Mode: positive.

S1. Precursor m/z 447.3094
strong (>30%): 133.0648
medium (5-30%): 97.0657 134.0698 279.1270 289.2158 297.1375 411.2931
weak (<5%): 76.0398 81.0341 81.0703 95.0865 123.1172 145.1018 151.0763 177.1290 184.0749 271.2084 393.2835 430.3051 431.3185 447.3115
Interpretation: Tentative composition C27H43O5+. This scan alone may not settle the call. Observed at 4.5 min.
Peak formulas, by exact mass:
  447.3115: precursor
  289.2158: C19H29O2+
  133.0648: C9H9O+
  97.0657: C6H9O+
Candidates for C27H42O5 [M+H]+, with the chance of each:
  0.22 7alpha,12alpha-dihydroxy-3-oxocholest-4-en-27-oic acid, CC(CCCC(C)C1CCC2C3C(O)CC4=CC(=O)CCC4(C)C3CC(O)C12C)C(=O)O
  0.05 CC(CCC(O)C(C)C(=O)O)C1CCC2C3C(O)CC4=CC(=O)CCC4(C)C3CCC12C
  0.73 none of these

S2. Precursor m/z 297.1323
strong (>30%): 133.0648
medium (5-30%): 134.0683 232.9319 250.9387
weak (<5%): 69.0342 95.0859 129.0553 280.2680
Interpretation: C15H21O6+; most likely C15H20O6 as [M+H]+. No structure assigned. Observed at 4.5 min.
Peak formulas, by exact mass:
  133.0648: C9H9O+

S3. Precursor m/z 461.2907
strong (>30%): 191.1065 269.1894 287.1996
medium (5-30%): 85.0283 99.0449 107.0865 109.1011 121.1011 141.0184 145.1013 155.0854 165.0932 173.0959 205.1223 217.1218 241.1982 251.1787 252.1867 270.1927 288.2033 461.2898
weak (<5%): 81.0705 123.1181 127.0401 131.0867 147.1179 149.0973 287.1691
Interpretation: C27H41O6+; most likely C27H40O6 as [M+H]+. No structure assigned. This scan alone may not settle the call. Observed at 4.5 min.
Peak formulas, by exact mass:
  461.2898: precursor
  287.1996: C19H27O2+
  269.1894: C19H25O+
  251.1787: C19H23+
  217.1218: C14H17O2+
  205.1223: C13H17O2+
  191.1065: C12H15O2+
  173.0959: C12H13O+
  155.0854: C12H11+
  145.1013: C11H13+
  141.0184: C6H5O4+
  121.1011: C9H13+
  109.1011: C8H13+
  107.0865: C8H11+
  99.0449: C5H7O2+
  85.0283: C4H5O2+
  81.0705: C6H9+

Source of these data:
Organism or sample type: Homo sapiens
Mass spectrometer: Q Exactive
Preparation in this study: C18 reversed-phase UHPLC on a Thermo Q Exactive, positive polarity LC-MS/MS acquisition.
Method: C18 RP-UHPLC, positive mode, Q Exactive
Material: blood plasma
Dataset: ONR HumanStudy
Tags: Sleep
MassIVE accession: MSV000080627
